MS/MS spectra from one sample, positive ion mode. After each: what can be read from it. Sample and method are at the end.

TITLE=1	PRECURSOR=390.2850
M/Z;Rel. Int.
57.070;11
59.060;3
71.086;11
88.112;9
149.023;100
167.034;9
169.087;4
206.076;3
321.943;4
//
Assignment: Ion formula probably C20H40NO6+. This ion alone may not settle the call. Estimated probability 0.74. The spectrum may be mixed. RT 945 s. Collision energy 30.
Assigned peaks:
m/z 57.070 C4H9+
m/z 71.086 C5H11+
m/z 88.112 C5H14N+
m/z 149.023 C8H5O3+
m/z 167.034 C8H7O4+

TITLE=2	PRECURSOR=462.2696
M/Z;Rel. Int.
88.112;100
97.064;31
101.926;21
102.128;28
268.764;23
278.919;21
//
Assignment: Small ions: 102.128 C6H16N+, 97.064 C6H9O+, 88.112 C5H14N+. Formula candidates: C22H40NO9+ (60% of fragment height). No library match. The spectrum may be mixed. RT 945 s. Collision energy 30.

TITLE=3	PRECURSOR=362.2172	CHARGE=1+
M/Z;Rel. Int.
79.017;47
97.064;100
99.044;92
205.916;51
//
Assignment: Ion formula probably C17H32NO7+. Estimated probability 0.82. RT 946 s. Collision energy 30.
Ranked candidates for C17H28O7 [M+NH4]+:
[6-oxo-6-(2-prop-2-enoyloxyethoxy)hexyl] 6-hydroxyhexanoate, C=CC(=O)OCCOC(=O)CCCCCOC(=O)CCCCCO (34%)
other (66%)
Assigned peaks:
m/z 79.017 C5H3O+
m/z 97.064 C6H9O+
m/z 99.044 C5H7O2+

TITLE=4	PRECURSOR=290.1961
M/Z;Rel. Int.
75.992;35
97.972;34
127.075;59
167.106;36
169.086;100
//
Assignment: Ion formula probably C14H28NO5+. This spectrum alone may not be enough to confirm it. Some main peaks are unassigned, so the spectrum may be mixed. The spectrum may be mixed. RT 946 s. Collision energy 30.

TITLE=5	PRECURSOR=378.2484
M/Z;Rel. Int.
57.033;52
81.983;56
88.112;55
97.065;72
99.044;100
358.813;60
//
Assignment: Ion formula C18H36NO7+; adduct and structure open. A better scan would help confirm this. Estimated probability 0.90. The spectrum may be mixed. RT 946 s. Collision energy 30.
Assigned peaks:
m/z 57.033 C3H5O+
m/z 88.112 C5H14N+
m/z 97.065 C6H9O+
m/z 99.044 C5H7O2+

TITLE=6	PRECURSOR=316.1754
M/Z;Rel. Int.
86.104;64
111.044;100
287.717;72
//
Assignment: Ion formula probably C15H26NO6+. This ion alone may not settle the call. The spectrum may be mixed. RT 947 s. Collision energy 30.

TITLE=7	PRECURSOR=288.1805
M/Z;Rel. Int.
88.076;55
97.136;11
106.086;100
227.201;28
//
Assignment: Ion formula C14H26NO5+; adduct and structure open. A better scan would help confirm this. Estimated probability 0.91. The spectrum may be mixed. RT 947 s. Collision energy 30.
Assigned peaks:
m/z 88.076 C4H10NO+
m/z 106.086 C4H12NO2+

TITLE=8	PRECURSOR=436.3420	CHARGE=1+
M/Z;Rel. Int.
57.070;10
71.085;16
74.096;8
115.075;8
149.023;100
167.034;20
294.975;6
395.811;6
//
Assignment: Likely formula C26H42O4 ([M+NH4]+, ion C26H46NO4+). Estimated probability 0.91. RT 947 s. Collision energy 30.
Ranked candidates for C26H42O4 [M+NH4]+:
Dinonyl phthalate, CCCCCCCCCOC(=O)c1ccccc1C(=O)OCCCCCCCCC (11%)
Octyl decyl phthalate, CCCCCCCCCCOC(=O)c1ccccc1C(=O)OCCCCCCCC (5%)
1-O-heptyl 2-O-undecyl benzene-1,2-dicarboxylate, CCCCCCCCCCCOC(=O)c1ccccc1C(=O)OCCCCCCC (4%)
bis(2-ethylheptyl) benzene-1,2-dicarboxylate, CCCCCC(CC)COC(=O)c1ccccc1C(=O)OCC(CC)CCCCC (3%)
other (77%)
Assigned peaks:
m/z 57.070 C4H9+
m/z 71.085 C5H11+
m/z 115.075 C6H11O2+
m/z 149.023 C8H5O3+
m/z 167.034 C8H7O4+

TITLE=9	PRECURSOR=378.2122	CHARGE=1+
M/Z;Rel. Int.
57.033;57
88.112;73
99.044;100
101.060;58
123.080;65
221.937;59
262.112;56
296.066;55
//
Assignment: Ion formula C17H32NO8+; adduct and structure open. A better scan would help confirm this. Estimated probability 0.92. RT 947 s. Collision energy 30.
Assigned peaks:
m/z 57.033 C3H5O+
m/z 88.112 C5H14N+
m/z 99.044 C5H7O2+
m/z 101.060 C5H9O2+
m/z 123.080 C8H11O+

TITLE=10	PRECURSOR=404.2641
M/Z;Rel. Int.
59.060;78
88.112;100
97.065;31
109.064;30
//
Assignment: Ion formula probably C20H38NO7+. A better scan would help confirm this. Estimated probability 0.85. RT 948 s. Collision energy 30.
Assigned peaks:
m/z 88.112 C5H14N+
m/z 97.065 C6H9O+
m/z 109.064 C7H9O+

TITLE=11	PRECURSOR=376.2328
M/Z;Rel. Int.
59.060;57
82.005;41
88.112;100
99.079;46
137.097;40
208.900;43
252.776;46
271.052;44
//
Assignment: Ion formula probably C18H34NO7+. A better scan would help confirm this. RT 948 s. Collision energy 30.

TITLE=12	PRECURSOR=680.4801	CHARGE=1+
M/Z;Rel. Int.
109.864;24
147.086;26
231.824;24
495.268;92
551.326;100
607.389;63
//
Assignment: Ion formula probably C42H67NO4P+. A better scan would help confirm this. RT 948 s. Collision energy 30.

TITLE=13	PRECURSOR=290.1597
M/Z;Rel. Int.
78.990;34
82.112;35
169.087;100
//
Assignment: Ion formula C13H24NO6+; adduct and structure open. A better scan would help confirm this. Estimated probability 0.95. The spectrum may be mixed. RT 948 s. Collision energy 30.
Ranked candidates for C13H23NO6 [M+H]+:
diethyl 2-[(2S)-4-methyl-1-nitropentan-2-yl]propanedioate, CCOC(=O)C(C(=O)OCC)C(CC(C)C)C[N+](=O)[O-] (23%)
other (77%)
Assigned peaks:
m/z 169.087 C9H13O3+

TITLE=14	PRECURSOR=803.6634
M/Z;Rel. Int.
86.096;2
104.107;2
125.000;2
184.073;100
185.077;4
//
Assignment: Ion formula probably C45H92N2O7P+. Estimated probability 0.72. RT 948 s. Collision energy 30.
Assigned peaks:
m/z 184.073 C5H15NO4P+

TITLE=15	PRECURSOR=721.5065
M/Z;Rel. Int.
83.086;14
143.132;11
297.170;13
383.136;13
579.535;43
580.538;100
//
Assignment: Ion formula probably C44H70N2O4P+. This ion alone may not settle the call. RT 948 s. Collision energy 30.

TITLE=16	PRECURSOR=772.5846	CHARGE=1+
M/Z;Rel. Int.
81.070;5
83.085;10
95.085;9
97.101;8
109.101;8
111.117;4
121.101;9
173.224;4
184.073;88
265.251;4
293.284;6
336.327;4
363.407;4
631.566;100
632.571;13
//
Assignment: Ion formula C43H83NO8P+; adduct and structure open. A better scan would help confirm this. Estimated probability 0.97. RT 949 s. Collision energy 30.
Assigned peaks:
m/z 81.070 C6H9+
m/z 83.085 C6H11+
m/z 95.085 C7H11+
m/z 97.101 C7H13+
m/z 109.101 C8H13+
m/z 111.117 C8H15+
m/z 121.101 C9H13+
m/z 184.073 C5H15NO4P+
m/z 293.284 C20H37O+
m/z 631.566 C41H75O4+

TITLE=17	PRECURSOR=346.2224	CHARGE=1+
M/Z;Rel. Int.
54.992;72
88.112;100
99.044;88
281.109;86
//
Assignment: Ion formula probably C17H32NO6+. Estimated probability 0.52. RT 949 s. Collision energy 30.
Assigned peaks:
m/z 88.112 C5H14N+
m/z 99.044 C5H7O2+

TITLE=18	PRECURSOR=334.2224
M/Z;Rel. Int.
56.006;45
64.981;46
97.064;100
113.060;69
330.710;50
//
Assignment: Ion formula C16H32NO6+; adduct and structure open. A better scan would help confirm this. Estimated probability 0.93. The spectrum may be mixed. RT 949 s. Collision energy 30.
Assigned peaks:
m/z 97.064 C6H9O+
m/z 113.060 C6H9O2+

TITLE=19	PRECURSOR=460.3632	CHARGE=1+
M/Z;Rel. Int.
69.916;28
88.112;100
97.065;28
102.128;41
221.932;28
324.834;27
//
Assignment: Ion formula C25H50NO6+; adduct and structure open. A better scan would help confirm this. Estimated probability 0.95. The spectrum may be mixed. RT 949 s. Collision energy 30.
Assigned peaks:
m/z 97.065 C6H9O+

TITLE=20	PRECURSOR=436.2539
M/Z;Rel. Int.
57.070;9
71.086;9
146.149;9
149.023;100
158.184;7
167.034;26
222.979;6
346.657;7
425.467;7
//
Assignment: Small ions: 71.086 C5H11+, 57.070 C4H9+. No formula scored well. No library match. The spectrum may be mixed. RT 949 s. Collision energy 30.

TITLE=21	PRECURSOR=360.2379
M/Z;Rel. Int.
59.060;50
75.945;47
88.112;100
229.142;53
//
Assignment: Ion formula probably C18H34NO6+. Estimated probability 0.52. RT 949 s. Collision energy 30.
Assigned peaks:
m/z 88.112 C5H14N+
m/z 229.142 C12H21O4+

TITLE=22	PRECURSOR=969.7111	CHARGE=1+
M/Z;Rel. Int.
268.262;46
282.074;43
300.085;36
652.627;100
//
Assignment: Likely formula C50H101N2O13P ([M+H]+, ion C50H102N2O13P+). Estimated probability 0.79. RT 949 s. Collision energy 30.
Ranked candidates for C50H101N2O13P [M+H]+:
PE-NMe-GlcCer 16:0(3OH,4OH,14Me)/24:0(2OH), CCCCCCCCCCCCCCCCCCCCCCC(O)C(=O)NC(COC1OC(COP(=O)(O)OCCNC)C(O)C(O)C1O)C(O)C(O)CCCCCCCCCCC(C)C (26%)
other (74%)
Assigned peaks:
m/z 268.262 C17H34NO+
m/z 282.074 C9H17NO7P+

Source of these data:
Source: Caenorhabditis elegans
MS platform: Thermo Orbitrap ID-X Tribrid
Time: day 1 adult
Method: positive mode lipidomics, C18
Genotype: osm-8(dr170) mutant
Material: whole worms (day 1 adults)
Medium: NGM plates with OP50, 51 mM NaCl
Run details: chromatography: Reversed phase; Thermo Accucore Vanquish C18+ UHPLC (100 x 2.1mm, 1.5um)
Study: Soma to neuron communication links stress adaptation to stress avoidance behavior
